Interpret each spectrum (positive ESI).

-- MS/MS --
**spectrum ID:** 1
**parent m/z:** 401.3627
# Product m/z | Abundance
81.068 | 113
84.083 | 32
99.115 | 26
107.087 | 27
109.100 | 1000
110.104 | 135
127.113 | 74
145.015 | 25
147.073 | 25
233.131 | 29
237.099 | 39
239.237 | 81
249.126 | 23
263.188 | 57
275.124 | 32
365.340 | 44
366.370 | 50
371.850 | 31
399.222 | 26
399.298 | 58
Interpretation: Tentative composition C24H49O4+. This ion alone may not settle the call. Observed at 420 s.

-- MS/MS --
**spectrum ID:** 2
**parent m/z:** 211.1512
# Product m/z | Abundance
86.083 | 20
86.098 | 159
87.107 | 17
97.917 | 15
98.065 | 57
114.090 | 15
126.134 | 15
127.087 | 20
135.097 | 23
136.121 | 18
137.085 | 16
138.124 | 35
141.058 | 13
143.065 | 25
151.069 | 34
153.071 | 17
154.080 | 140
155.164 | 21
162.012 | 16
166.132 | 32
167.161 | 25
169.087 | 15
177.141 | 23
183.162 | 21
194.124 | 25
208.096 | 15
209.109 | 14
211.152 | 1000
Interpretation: Precursor loses NH3 to 194.124, CO2 to 167.161. Observed at 190 s.

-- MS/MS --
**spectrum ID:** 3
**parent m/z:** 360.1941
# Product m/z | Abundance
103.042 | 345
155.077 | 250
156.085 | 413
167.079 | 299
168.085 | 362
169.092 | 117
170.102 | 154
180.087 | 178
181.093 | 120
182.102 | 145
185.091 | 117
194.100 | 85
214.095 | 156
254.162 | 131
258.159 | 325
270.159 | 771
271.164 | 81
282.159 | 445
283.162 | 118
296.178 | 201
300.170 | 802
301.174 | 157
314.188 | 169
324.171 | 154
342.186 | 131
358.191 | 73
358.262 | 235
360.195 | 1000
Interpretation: Formula candidates: C17H31NO5P+, score 0.68. The first would be C17H30NO5P as [M+H]+. Precursor loses 2 H2O to 324.171, CH2O2 to 314.188, C2H4O2 to 300.170, CH2O2 + H2O to 296.178. Observed at 190 s.

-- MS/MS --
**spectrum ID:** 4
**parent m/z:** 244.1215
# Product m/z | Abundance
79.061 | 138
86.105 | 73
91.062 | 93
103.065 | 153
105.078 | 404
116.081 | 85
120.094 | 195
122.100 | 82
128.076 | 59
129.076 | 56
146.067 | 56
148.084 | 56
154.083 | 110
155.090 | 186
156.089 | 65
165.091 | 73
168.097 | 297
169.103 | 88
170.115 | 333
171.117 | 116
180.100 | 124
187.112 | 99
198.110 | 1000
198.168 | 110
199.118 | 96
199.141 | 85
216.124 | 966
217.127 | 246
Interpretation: Precursor loses CO to 216.124. Observed at 186 s.

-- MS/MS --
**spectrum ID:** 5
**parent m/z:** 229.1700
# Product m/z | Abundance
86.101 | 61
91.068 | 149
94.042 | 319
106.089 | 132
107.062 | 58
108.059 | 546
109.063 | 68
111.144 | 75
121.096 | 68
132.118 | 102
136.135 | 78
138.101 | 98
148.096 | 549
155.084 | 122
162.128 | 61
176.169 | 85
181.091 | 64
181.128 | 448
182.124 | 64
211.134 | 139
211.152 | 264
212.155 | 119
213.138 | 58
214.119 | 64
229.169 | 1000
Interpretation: Unknown. Observed at 182 s.

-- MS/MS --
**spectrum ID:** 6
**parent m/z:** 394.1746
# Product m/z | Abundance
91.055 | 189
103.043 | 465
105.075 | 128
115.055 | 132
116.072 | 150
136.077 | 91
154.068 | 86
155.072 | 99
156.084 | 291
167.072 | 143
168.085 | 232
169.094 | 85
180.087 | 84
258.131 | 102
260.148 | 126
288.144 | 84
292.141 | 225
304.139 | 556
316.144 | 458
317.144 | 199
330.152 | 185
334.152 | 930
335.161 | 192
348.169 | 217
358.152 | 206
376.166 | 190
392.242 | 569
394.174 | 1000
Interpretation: Precursor loses 2 H2O to 358.152, CH2O2 to 348.169, C2H4O2 to 334.152. Observed at 191 s.

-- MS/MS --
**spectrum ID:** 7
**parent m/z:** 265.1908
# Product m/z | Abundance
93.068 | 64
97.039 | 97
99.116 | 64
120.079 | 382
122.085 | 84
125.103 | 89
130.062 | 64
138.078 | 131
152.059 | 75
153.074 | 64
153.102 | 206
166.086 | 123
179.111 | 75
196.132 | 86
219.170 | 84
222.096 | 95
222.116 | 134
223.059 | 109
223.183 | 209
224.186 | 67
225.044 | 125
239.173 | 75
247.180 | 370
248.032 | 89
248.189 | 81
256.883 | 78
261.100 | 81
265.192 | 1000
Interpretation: Tentative composition C15H25N2O2+. Observed at 200 s.

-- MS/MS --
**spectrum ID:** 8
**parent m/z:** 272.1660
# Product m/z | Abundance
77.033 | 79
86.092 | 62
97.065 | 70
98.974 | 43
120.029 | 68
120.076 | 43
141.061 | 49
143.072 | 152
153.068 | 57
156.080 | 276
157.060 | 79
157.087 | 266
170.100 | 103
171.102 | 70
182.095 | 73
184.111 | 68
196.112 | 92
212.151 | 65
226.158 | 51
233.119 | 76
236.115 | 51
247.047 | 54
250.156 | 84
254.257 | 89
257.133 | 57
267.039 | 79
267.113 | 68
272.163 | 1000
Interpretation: Tentative composition C17H22NO2+. Observed at 267 s.

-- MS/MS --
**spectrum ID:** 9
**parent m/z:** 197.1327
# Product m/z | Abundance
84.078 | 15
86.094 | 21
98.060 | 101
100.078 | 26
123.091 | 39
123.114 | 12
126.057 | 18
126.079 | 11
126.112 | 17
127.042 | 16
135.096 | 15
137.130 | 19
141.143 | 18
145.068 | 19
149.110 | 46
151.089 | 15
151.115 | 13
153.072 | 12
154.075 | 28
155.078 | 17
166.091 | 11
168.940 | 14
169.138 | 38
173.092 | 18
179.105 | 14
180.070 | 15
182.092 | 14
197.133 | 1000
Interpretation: Precursor loses CO to 169.138, CH5N to 166.091. Observed at 191 s.

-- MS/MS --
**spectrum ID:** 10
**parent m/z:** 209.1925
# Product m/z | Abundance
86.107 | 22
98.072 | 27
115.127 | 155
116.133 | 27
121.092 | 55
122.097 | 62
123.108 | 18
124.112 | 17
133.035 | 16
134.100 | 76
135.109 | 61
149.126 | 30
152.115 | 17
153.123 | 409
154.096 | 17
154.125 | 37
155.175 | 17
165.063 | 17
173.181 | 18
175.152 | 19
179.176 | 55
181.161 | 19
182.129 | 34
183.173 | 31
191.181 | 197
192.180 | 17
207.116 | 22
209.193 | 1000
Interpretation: Precursor loses H2O to 191.181. Observed at 184 s.

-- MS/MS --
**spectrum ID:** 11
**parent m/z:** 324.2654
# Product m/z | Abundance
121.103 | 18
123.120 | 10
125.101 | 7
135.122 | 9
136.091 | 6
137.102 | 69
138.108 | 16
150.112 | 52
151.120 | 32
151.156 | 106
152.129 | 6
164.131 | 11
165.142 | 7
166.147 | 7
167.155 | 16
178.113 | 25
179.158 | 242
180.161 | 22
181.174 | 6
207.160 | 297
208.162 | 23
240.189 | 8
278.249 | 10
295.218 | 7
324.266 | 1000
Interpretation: By mass alone: 167.155 C10H19N2+. Observed at 178 s.

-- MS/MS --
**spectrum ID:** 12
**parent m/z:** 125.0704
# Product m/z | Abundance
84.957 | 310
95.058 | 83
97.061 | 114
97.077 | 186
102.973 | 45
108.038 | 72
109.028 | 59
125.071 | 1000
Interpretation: Tentative composition C6H9N2O+. The call may need more than this one scan. Observed at 218 s.

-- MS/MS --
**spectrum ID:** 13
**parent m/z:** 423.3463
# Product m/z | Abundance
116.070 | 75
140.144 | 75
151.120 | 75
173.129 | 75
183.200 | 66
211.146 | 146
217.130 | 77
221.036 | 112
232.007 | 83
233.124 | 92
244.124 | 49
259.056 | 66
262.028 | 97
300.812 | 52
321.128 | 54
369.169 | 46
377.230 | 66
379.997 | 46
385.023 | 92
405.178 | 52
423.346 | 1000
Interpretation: Tentative composition C24H48NaO4+. This ion alone may not settle the call. Observed at 421 s.

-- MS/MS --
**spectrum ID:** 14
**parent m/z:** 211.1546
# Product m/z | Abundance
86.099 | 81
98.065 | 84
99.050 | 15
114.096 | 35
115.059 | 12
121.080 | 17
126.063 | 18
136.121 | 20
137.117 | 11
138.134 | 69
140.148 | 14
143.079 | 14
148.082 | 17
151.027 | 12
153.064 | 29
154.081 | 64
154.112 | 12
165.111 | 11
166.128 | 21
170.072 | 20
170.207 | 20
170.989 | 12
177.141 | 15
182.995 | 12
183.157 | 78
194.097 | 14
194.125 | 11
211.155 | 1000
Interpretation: Precursor loses C2H6O to 165.111, C2H5NO2 to 136.121. Observed at 190 s.

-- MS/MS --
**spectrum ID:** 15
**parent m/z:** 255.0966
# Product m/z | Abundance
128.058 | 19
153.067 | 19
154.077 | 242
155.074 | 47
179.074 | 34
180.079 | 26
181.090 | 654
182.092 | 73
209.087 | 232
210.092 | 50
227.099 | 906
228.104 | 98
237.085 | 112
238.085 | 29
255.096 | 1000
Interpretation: Precursor loses H2O to 237.085, CO to 227.099. Observed at 188 s.

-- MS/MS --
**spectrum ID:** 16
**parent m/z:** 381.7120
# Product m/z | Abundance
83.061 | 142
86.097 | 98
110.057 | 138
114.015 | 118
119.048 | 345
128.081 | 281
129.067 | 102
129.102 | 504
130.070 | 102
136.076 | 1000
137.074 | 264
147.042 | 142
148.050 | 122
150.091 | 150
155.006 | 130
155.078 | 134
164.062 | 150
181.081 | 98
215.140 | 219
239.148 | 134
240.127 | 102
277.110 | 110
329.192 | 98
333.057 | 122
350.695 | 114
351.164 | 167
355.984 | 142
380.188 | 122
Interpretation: By mass alone: 86.097 C5H12N+, 83.061 C4H7N2+. Observed at 408 s.

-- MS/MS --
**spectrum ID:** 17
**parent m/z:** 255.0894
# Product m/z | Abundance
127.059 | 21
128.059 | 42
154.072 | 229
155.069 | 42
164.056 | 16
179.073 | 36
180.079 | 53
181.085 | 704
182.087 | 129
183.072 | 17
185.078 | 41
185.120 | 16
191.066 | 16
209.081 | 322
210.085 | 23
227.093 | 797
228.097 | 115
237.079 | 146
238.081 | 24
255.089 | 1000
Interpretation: Formula candidates: C11H16N2O3P+, score 0.13; C13H11N4O2+, score 0.09. Precursor loses H2O to 237.079, CO to 227.093. Observed at 189 s.

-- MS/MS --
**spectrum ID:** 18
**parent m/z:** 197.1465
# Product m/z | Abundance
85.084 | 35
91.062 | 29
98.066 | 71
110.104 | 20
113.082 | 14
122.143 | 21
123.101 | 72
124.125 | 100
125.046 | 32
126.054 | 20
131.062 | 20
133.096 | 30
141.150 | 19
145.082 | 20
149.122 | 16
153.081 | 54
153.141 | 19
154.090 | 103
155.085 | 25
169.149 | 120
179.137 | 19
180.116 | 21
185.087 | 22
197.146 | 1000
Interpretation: Unknown. Observed at 187 s.

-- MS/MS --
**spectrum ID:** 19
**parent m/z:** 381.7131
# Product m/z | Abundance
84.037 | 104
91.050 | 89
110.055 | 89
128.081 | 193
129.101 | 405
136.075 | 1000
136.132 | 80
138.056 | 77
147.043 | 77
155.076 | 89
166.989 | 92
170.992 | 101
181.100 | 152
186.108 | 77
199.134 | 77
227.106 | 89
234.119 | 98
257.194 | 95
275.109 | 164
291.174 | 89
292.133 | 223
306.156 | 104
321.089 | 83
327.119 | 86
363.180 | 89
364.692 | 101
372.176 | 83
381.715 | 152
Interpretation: No confident match or formula. Observed at 307 s.

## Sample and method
Source: Klebsiella pneumoniae
Acquired on: maXis 4G
Study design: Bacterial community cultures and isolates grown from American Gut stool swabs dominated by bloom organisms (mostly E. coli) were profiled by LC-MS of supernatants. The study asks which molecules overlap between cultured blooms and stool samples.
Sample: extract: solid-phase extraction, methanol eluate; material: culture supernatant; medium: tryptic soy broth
Data set: AMG Bloom Attack
Keywords: bacteria, cultures, bloom
